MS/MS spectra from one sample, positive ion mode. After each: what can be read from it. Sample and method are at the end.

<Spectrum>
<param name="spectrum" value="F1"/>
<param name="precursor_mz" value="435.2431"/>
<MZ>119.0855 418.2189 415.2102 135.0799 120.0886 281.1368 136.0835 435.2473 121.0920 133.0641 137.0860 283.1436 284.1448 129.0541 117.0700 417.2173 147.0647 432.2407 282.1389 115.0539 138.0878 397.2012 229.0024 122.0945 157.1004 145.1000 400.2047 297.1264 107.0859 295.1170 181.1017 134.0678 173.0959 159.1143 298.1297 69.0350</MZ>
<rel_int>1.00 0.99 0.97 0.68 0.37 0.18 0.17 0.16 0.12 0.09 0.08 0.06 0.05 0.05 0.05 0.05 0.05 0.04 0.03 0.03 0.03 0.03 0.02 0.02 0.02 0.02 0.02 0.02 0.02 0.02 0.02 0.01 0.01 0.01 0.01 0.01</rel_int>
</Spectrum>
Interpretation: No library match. No confident formula. Precursor loses NH3 to 418.2189. Low-mass fragments fit 119.0855 C9H11+. Retention time: 43 s.

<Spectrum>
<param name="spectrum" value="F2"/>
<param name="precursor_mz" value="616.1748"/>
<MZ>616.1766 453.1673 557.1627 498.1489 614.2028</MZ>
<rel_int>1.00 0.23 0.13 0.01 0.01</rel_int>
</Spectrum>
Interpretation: Tentative composition C28H26F4N7O3S+. Retention time: 52 s.
Ranked candidates for C28H25F4N7O3S [M+H]+: 13% CN(C1CCC2=Cc3c(cnn3-c3ccc(F)cc3)CC2(C(=O)c2cc(C(F)(F)F)ccn2)C1)S(=O)(=O)c1cnnn1C; 4% Cn1cc(S(=O)(=O)N(CC(F)F)C2CCC3=Cc4c(cnn4-c4ccc(F)cc4)CC3(C(=O)c3cc(F)ccn3)C2)nn1; 4% CN(C1CCC2=Cc3c(cnn3-c3ccc(F)cc3)CC2(C(=O)c2cc(C(F)(F)F)ccn2)C1)S(=O)(=O)c1cn(C)nn1; 79% none of these

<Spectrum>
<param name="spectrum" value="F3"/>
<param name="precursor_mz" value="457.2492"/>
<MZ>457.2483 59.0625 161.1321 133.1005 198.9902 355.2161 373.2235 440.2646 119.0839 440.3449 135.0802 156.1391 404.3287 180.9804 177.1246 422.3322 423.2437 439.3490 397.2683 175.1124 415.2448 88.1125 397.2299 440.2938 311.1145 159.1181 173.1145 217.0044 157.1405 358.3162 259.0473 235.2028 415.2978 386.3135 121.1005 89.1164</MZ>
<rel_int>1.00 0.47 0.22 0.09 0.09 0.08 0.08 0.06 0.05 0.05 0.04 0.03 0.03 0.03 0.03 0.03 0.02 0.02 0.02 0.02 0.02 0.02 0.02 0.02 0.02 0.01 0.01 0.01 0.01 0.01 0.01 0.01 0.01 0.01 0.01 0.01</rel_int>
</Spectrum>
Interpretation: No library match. No confident formula. Low-mass fragments fit 161.1321 C12H17+, 156.1391 C9H18NO+, 133.1005 C10H13+. Retention time: 58 s.

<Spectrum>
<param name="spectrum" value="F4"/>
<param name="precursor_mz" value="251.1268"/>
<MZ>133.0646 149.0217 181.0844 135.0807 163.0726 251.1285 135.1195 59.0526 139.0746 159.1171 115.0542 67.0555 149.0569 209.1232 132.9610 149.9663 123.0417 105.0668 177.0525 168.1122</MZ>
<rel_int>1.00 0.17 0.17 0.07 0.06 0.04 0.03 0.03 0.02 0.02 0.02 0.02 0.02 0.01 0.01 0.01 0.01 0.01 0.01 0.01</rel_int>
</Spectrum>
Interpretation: Tentative composition C14H19O4+. This spectrum alone may not be enough to confirm it. Retention time: 61 s.
Peak formulas, by exact mass: 133.0646: C9H9O+ (loss of C5H10O3); 135.0807: C9H11O+ (loss of C5H8O3); 251.1285: precursor

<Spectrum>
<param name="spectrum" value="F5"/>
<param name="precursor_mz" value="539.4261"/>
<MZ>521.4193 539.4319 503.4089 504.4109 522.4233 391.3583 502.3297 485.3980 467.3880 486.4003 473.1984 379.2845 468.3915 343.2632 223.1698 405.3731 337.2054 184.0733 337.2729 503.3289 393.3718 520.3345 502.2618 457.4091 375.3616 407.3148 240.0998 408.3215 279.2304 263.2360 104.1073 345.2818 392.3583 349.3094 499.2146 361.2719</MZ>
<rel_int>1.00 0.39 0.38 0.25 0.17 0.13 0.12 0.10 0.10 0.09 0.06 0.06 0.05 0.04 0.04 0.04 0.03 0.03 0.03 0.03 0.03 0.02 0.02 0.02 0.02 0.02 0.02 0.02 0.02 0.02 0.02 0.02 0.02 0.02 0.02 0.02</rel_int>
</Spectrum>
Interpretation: Tentative composition C32H59O6+. Retention time: 91 s.
Peak formulas, by exact mass: 379.2845: C23H39O4+ (loss of C9H20O2); 391.3583: C26H47O2+ (loss of C6H12O4); 467.3880: C32H51O2+ (loss of H8O4); 485.3980: C32H53O3+ (loss of 3 H2O); 503.4089: C32H55O4+ (loss of 2 H2O); 521.4193: C32H57O5+ (loss of H2O); 539.4319: precursor
Ranked candidates for C32H58O6 [M+H]+: 13% 13,20-dioxodotriacontanedioic acid, O=C(O)CCCCCCCCCCCC(=O)CCCCCCC(=O)CCCCCCCCCCCC(=O)O; 87% none of these

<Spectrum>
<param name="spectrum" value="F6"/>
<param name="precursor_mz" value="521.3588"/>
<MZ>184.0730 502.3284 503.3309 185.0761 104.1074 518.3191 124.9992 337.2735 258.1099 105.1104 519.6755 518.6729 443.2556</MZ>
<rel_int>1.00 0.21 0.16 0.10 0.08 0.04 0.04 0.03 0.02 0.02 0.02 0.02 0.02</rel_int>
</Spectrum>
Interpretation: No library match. Formula candidates: C29H49N2O6+ (score 0.10, explains 51%). Low-mass fragments fit 104.1074 C5H14NO+. Retention time: 92 s.

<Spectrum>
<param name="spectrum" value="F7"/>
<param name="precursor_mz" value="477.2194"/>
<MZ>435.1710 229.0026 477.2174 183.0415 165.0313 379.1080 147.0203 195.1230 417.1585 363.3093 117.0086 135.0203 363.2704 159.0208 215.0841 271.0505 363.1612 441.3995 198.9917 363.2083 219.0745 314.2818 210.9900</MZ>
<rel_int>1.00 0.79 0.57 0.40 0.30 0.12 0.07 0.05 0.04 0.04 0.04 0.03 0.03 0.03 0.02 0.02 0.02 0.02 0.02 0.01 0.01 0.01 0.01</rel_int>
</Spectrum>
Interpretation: Tentative composition C22H39O7P2+. Retention time: 108 s.
Peak formulas, by exact mass: 147.0203: C5H8O3P+; 165.0313: C5H10O4P+; 229.0026: C5H11O6P2+; 379.1080: C15H25O7P2+ (loss of C7H14); 417.1585: C19H31O6P2+ (loss of C3H8O); 435.1710: C19H33O7P2+ (loss of C3H6); 477.2174: precursor

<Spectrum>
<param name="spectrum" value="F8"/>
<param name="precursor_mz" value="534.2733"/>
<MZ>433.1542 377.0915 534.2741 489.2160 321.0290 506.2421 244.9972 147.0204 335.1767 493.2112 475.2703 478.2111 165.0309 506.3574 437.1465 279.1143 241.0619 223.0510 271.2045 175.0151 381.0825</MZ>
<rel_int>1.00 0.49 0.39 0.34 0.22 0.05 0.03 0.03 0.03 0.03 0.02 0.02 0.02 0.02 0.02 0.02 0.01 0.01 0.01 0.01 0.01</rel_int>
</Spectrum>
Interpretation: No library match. Formula candidates: C29H41KN3O4+ (score 0.50, explains 89%). Precursor loses C2H7N to 489.2160. Retention time: 129 s.

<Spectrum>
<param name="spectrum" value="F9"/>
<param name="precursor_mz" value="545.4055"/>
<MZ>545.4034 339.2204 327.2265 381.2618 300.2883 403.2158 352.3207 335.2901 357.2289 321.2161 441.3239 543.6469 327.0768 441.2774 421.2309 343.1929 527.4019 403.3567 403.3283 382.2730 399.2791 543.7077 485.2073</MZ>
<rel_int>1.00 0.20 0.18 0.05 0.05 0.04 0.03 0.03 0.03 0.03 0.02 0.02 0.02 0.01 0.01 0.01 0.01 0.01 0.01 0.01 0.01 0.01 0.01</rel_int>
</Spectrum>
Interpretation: Tentative composition C28H58NaO8+. This ion alone may not settle the call. Retention time: 146 s.

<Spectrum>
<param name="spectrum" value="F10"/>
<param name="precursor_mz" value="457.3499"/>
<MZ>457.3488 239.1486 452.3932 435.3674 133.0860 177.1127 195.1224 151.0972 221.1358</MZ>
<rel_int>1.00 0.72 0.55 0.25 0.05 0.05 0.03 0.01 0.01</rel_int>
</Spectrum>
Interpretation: C24H50NaO6+; most likely C24H50O6 as [M+Na]+. No structure assigned. Retention time: 153 s.

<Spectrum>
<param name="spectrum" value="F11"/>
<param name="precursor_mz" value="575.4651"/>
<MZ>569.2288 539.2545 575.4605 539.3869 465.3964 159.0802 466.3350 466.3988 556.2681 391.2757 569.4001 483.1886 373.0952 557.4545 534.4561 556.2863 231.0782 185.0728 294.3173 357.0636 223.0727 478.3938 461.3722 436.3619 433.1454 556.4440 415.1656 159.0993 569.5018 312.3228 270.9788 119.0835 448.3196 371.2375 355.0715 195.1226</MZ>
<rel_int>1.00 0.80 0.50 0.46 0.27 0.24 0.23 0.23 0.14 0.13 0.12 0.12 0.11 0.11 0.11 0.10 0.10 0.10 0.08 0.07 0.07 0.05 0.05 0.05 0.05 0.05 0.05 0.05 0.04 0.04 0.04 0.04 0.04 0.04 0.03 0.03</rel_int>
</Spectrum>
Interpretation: Tentative composition C36H63O5+. A better scan would help confirm this. Much of the strong signal is not assigned to this ion. Retention time: 180 s.

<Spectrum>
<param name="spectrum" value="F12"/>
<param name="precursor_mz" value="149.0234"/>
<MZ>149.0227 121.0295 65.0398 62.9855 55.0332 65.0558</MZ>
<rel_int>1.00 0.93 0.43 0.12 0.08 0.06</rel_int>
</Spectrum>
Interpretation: Tentative composition C8H5O3+. Retention time: 208 s.

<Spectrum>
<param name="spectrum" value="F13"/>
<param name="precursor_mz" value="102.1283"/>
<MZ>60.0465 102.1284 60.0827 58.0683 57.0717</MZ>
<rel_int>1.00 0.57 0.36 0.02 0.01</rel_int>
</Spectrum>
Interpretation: Tentative composition C6H16N+. Much of the strong signal is not assigned to this ion. Retention time: 306 s.

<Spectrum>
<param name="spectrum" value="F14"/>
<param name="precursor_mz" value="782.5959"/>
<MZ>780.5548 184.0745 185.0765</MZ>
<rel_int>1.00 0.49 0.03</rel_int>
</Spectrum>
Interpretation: Tentative composition C45H83NO7P+. What was isolated is the M+2 isotope of that ion. Retention time: 355 s.

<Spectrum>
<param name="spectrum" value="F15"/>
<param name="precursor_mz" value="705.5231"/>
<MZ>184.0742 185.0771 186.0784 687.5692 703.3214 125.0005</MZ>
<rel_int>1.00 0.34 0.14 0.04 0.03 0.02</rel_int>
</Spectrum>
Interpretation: [M+H]+ of PC 30:1, C38H74NO8P. What was isolated is the M+1 isotope of that ion. Retention time: 357 s.

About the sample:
Source: Homo sapiens
Sample: material: plasma
Study: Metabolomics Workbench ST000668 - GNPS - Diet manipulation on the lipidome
